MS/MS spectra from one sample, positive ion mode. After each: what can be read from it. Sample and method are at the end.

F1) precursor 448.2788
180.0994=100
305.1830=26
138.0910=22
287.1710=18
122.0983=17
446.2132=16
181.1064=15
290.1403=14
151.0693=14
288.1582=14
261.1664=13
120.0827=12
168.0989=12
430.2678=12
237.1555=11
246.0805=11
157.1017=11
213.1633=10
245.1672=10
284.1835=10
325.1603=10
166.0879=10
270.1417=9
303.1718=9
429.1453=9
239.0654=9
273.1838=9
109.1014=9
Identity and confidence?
Mass differences fit H2O to 430.2678. Small ions: 157.1017 C12H13+, 109.1014 C8H13+. No formula scored well. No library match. Retention 365 s.

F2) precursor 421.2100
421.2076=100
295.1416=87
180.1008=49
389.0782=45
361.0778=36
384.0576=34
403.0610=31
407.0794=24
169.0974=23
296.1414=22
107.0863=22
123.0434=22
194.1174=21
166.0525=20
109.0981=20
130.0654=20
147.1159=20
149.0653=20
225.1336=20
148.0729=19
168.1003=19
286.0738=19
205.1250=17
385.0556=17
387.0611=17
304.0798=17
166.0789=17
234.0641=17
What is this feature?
Ion C23H30N2NaO4+, likely [M+Na]+ of C23H30N2O4; structure open. Another ion of the same compound would help confirm this. Retention 367 s.
Peak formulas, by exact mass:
  421.2076 precursor
  194.1174 C11H16NO2+
  180.1008 C10H14NO2+
  148.0729 C7H11NNaO+
  147.1159 C11H15+
  130.0654 C9H8N+
  123.0434 C7H7O2+
  107.0863 C8H11+

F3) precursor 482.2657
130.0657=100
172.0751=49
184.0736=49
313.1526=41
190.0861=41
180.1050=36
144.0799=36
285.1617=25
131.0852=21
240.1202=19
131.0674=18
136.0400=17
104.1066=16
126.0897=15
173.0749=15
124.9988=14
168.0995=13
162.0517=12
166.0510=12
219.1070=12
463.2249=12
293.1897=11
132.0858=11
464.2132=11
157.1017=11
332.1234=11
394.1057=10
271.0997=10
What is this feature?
Small ions: 157.1017 C12H13+, 131.0852 C10H11+, 130.0657 C9H8N+, 104.1066 C5H14NO+. No formula scored well. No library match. Retention 367 s.

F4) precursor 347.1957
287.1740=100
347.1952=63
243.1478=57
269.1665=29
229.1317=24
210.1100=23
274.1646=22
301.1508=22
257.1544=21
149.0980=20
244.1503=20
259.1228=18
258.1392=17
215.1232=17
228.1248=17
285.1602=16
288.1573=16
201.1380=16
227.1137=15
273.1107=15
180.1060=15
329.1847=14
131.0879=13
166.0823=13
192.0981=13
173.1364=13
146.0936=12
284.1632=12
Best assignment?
Ion C19H27N2O4+, likely [M+H]+ of C19H26N2O4; structure open. This scan alone may not settle the call. Retention 371 s.
Peak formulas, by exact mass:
  347.1952 precursor
  329.1847 C19H25N2O3+ (loss of H2O)
  288.1573 C17H22NO3+ (loss of C2H5NO)
  287.1740 C17H23N2O2+ (loss of C2H4O2)
  285.1602 C17H21N2O2+ (loss of C2H6O2)
  284.1632 C18H22NO2+ (loss of CH5NO2)
  273.1107 C16H17O4+ (loss of C3H10N2)
  269.1665 C17H21N2O+ (loss of C2H6O3)
  259.1228 C18H15N2+ (loss of CH12O4)
  257.1544 C17H21O2+ (loss of C2H6N2O2)
  243.1478 C15H19N2O+
  229.1317 C14H17N2O+
  210.1100 C11H16NO3+
  201.1380 C13H17N2+

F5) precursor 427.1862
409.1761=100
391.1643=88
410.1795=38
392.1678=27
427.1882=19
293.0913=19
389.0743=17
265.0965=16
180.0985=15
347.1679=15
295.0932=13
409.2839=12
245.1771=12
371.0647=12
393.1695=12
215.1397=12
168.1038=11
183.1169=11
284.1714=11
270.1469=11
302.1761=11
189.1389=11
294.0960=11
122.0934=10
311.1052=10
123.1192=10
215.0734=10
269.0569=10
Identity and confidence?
Best ion formula, uncertain: C23H27N2O6+. Retention 379 s.
Peak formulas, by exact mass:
  427.1882 precursor
  409.1761 C23H25N2O5+ (loss of H2O)
  391.1643 C23H23N2O4+ (loss of 2 H2O)
  311.1052 C22H15O2+
  302.1761 C18H24NO3+
  294.0960 C14H16NO6+
  293.0913 C17H13N2O3+
  270.1469 C17H20NO2+
  269.0569 C14H9N2O4+
  265.0965 C16H13N2O2+
  215.1397 C10H19N2O3+
  189.1389 C12H17N2+
  183.1169 C14H15+

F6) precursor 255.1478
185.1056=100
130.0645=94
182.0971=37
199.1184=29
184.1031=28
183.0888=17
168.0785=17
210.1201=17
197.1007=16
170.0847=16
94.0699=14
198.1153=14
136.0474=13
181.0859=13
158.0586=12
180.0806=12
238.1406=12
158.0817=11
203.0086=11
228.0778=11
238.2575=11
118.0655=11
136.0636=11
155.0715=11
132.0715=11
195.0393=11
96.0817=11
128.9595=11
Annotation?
Small ions: 118.0655 C8H8N+, 96.0817 C6H10N+. Tentative formulas, best first: C16H19N2O+, score 0.38. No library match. Retention 383 s.

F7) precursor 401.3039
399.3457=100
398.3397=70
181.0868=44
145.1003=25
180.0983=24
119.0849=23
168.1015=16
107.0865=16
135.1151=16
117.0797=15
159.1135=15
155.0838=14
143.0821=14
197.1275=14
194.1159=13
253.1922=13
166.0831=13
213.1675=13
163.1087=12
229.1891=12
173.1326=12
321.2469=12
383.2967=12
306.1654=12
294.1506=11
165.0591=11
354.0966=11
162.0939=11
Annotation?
Best ion formula, uncertain: C26H41O3+. Much of the strong signal is not assigned to this ion. Retention 384 s.

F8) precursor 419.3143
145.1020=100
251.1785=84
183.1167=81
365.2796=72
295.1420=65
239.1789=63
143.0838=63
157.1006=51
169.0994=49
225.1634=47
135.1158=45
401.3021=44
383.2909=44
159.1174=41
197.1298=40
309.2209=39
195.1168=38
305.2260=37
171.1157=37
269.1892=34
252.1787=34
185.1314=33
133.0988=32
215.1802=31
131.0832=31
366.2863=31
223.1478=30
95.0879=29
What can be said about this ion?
Best ion formula, uncertain: C26H43O4+. This scan alone may not settle the call. Retention 384 s.
Peak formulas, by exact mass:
  401.3021 C26H41O3+ (loss of H2O)
  383.2909 C26H39O2+ (loss of 2 H2O)
  365.2796 C26H37O+ (loss of 3 H2O)
  305.2260 C23H29+
  225.1634 C17H21+
  223.1478 C17H19+
  215.1802 C16H23+
  195.1168 C15H15+
  185.1314 C14H17+
  183.1167 C14H15+
  171.1157 C13H15+
  169.0994 C13H13+
  159.1174 C12H15+
  157.1006 C12H13+
  145.1020 C11H13+
  143.0838 C11H11+
  135.1158 C10H15+

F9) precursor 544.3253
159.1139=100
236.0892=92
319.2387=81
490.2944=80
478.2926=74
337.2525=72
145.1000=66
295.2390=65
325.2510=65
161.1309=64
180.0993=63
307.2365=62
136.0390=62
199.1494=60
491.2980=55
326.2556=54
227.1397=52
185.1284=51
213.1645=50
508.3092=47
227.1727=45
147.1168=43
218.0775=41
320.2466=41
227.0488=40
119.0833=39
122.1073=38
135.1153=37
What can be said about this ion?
Ion C31H46NO7+, likely [M+H]+ of C31H45NO7; structure open. Class: Steroids and steroid derivatives. This scan alone may not settle the call. Retention 385 s.
Ranked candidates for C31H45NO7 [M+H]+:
  CC(CCC(=O)Nc1ccc(O)c(C(=O)O)c1)C1CCC2C3C(O)CC4CC(O)CCC4(C)C3CC(O)C12C (in silico) (0.15)
  none of these (0.85)
Peak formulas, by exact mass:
  508.3092 C31H42NO5+ (loss of 2 H2O)
  491.2980 C28H43O7+ (loss of C3H3N)
  490.2944 C31H40NO4+ (loss of 3 H2O)
  478.2926 C30H40NO4+ (loss of CH6O3)
  337.2525 C24H33O+
  325.2510 C23H33O+
  319.2387 C24H31+
  295.2390 C22H31+
  213.1645 C16H21+
  199.1494 C15H19+
  161.1309 C12H17+
  147.1168 C11H15+
  145.1000 C11H13+
  136.0390 C7H6NO2+
  135.1153 C10H15+

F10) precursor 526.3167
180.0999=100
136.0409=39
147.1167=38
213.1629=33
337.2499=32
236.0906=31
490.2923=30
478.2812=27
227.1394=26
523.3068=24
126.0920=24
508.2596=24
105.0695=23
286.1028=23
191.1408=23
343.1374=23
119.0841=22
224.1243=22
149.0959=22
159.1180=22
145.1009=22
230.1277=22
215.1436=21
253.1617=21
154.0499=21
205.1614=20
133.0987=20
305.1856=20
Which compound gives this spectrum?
Mass differences fit 2 H2O to 490.2923. Small ions: 147.1167 C11H15+, 145.1009 C11H13+, 126.0920 C7H12NO+. No formula scored well. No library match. Retention 386 s.

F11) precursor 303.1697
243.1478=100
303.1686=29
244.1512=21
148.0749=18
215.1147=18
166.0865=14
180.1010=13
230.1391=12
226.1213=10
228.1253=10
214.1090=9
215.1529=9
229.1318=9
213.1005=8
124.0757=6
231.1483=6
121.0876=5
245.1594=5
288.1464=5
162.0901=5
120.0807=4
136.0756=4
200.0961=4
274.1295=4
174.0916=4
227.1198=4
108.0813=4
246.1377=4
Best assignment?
Tentatively CCC1=C(C)C(=O)NC1=Cc1[nH]c(C)c(CCC(=O)O)c1C or a related isomer (C17H22N2O3, [M+H]+). Class: Tetrapyrroles and derivatives. Retention 387 s.
Ranked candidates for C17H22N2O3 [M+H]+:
  CCC1=C(C)C(=O)NC1=Cc1[nH]c(C)c(CCC(=O)O)c1C (0.20)
  CCC1=C(CC)C(=Cc2[nH]cc(CCC(=O)O)c2C)NC1=O (0.04)
  CCC1=C(C)C(=O)NC1=Cc1cc(C)c(CCCC(=O)O)[nH]1 (0.03)
  none of these (0.73)
Peak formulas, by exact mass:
  303.1686 precursor
  243.1478 C15H19N2O+ (loss of C2H4O2)
  231.1483 C14H19N2O+ (loss of C3H4O2)
  229.1318 C14H17N2O+ (loss of C3H6O2)
  226.1213 C15H16NO+ (loss of C2H7NO2)
  215.1529 C14H19N2+ (loss of C3H4O3)
  213.1005 C13H13N2O+ (loss of C4H10O2)
  180.1010 C10H14NO2+
  166.0865 C9H12NO2+
  162.0901 C10H12NO+
  148.0749 C9H10NO+
  136.0756 C8H10NO+
  124.0757 C7H10NO+
  120.0807 C8H10N+

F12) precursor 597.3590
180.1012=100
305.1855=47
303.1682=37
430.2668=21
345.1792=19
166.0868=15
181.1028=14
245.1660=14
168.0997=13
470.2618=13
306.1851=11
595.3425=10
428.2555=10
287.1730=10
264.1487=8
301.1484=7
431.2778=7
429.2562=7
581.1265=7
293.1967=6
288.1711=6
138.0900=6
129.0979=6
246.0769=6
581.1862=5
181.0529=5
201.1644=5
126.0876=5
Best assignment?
Tentatively Stercobilinogen, CCC1C(=O)NC(Cc2[nH]c(Cc3[nH]c(CC4NC(=O)C(C)C4CC)c(C)c3CCC(=O)O)c(CCC(=O)O)c2C)C1C (C33H48N4O6, [M+H]+). This scan alone may not settle the call. Retention 391 s.
Ranked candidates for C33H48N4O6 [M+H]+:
  Stercobilinogen, CCC1C(=O)NC(Cc2[nH]c(Cc3[nH]c(CC4NC(=O)C(C)C4CC)c(C)c3CCC(=O)O)c(CCC(=O)O)c2C)C1C (0.63)
  none of these (0.37)
Peak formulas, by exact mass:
  470.2618 C26H36N3O5+
  430.2668 C24H36N3O4+
  428.2555 C24H34N3O4+
  306.1851 C21H24NO+
  305.1855 C17H25N2O3+
  301.1484 C12H21N4O5+
  288.1711 C16H22N3O2+
  264.1487 C17H18N3+
  246.0769 C13H12NO4+
  245.1660 C15H21N2O+
  201.1644 C15H21+
  180.1012 C10H14NO2+
  166.0868 C9H12NO2+
  138.0900 C8H12NO+

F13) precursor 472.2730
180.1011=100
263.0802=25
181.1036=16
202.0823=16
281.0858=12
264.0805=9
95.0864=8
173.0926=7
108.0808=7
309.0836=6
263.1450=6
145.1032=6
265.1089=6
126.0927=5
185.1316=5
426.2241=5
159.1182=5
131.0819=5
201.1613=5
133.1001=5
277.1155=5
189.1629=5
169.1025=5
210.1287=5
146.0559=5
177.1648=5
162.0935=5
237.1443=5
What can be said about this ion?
Small ions: 108.0808 C7H10N+, 95.0864 C7H11+. No formula scored well. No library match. Retention 391 s.

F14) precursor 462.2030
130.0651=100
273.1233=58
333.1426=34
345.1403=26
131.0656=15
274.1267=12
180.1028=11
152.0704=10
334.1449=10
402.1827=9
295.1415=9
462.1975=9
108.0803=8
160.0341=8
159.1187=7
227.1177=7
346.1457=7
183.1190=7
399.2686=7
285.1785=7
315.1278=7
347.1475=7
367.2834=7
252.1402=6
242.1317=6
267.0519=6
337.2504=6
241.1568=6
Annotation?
Best ion formula, uncertain: C26H28N3O5+. Retention 397 s.
Peak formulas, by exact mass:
  462.1975 precursor
  402.1827 C24H24N3O3+ (loss of C2H4O2)
  345.1403 C25H17N2+
  333.1426 C17H21N2O5+
  295.1415 C18H19N2O2+
  273.1233 C15H17N2O3+
  227.1177 C14H15N2O+
  180.1028 C10H14NO2+
  160.0341 C4H6N3O4+
  152.0704 C8H10NO2+
  130.0651 C9H8N+
  108.0803 C7H10N+

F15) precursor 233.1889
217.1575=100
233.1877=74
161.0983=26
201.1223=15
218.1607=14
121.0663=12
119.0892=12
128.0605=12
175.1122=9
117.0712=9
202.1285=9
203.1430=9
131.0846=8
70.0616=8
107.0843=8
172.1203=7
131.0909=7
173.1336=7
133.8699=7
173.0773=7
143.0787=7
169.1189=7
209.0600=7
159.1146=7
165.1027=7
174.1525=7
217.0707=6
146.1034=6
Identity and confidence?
Best ion formula, uncertain: C16H25O+. This scan alone may not settle the call. Retention 400 s.
Ranked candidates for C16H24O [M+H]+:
  1-(2,6,6-Trimethyl-2-cyclohexen-1-yl)-1,6-heptadien-3-one, C=CCCC(=O)C=CC1C(C)=CCCC1(C)C (0.18)
  none of these (0.82)
Peak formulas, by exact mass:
  233.1877 precursor
  217.1575 C15H21O+ (loss of CH4)
  203.1430 C14H19O+ (loss of C2H6)
  175.1122 C12H15O+ (loss of C4H10)
  173.1336 C13H17+ (loss of C3H8O)
  131.0846 C10H11+
  107.0843 C8H11+

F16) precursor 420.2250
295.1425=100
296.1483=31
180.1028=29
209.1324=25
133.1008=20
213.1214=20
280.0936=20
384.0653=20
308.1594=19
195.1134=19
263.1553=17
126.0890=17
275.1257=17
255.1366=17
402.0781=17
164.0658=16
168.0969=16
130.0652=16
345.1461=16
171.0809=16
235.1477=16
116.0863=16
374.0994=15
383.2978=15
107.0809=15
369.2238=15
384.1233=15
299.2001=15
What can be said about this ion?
Small ions: 133.1008 C10H13+, 130.0652 C9H8N+. No formula scored well. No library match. Retention 402 s.

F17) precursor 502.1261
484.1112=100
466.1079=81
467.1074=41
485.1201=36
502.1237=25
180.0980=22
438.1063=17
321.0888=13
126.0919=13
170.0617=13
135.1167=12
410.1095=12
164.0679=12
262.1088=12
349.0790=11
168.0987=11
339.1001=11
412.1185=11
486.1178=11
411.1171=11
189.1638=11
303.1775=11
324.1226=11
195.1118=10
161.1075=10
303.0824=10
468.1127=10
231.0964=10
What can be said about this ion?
Mass differences fit H2O to 484.1112, CH2O2 + H2O to 438.1063. Small ions: 135.1167 C10H15+. No formula scored well. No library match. Retention 403 s.

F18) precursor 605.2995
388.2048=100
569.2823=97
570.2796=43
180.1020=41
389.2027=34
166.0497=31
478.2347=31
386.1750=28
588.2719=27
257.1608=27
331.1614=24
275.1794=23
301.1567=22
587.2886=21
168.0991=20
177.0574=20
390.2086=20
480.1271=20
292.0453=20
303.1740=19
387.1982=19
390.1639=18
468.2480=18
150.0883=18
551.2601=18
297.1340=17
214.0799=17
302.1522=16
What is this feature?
Best ion formula, uncertain: C33H41N4O7+. This scan alone may not settle the call. Retention 404 s.
Peak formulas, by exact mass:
  588.2719 C33H38N3O7+ (loss of NH3)
  587.2886 C33H39N4O6+ (loss of H2O)
  390.1639 C19H24N3O6+
  388.2048 C17H30N3O7+
  386.1750 C25H24NO3+
  303.1740 C22H23O+
  302.1522 C21H20NO+
  292.0453 C13H10NO7+
  275.1794 C21H23+
  257.1608 C11H21N4O3+
  214.0799 C8H12N3O4+
  180.1020 C10H14NO2+
  168.0991 C4H14N3O4+
  166.0497 C8H8NO3+

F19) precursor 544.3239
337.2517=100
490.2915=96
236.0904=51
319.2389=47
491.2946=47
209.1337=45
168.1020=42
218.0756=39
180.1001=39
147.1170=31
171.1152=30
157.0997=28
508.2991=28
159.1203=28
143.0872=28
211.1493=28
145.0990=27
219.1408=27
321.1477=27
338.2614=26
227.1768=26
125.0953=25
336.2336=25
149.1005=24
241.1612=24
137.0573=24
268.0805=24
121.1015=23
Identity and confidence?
Ion C31H46NO7+, likely [M+H]+ of C31H45NO7; structure open. Class: Steroids and steroid derivatives. This scan alone may not settle the call. Retention 407 s.
Ranked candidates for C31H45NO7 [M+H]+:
  CC(CCC(=O)Nc1ccc(O)c(C(=O)O)c1)C1CCC2C3C(O)CC4CC(O)CCC4(C)C3CC(O)C12C (in silico) (0.15)
  none of these (0.85)
Peak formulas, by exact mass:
  490.2915 C31H40NO4+ (loss of 3 H2O)
  337.2517 C24H33O+
  336.2336 C23H30NO+
  319.2389 C24H31+
  268.0805 C12H14NO6+
  236.0904 C12H14NO4+
  227.1768 C17H23+
  211.1493 C16H19+
  209.1337 C16H17+
  180.1001 C10H14NO2+
  171.1152 C13H15+
  168.1020 C9H14NO2+
  157.0997 C12H13+
  147.1170 C11H15+
  125.0953 C8H13O+
  121.1015 C9H13+

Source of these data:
Species: Homo sapiens
Acquired on: maXis
Study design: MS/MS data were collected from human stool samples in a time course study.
Material: stool
Method: maXis instrument, MS/MS
Project: Human Stool Study from Human Stool
Repository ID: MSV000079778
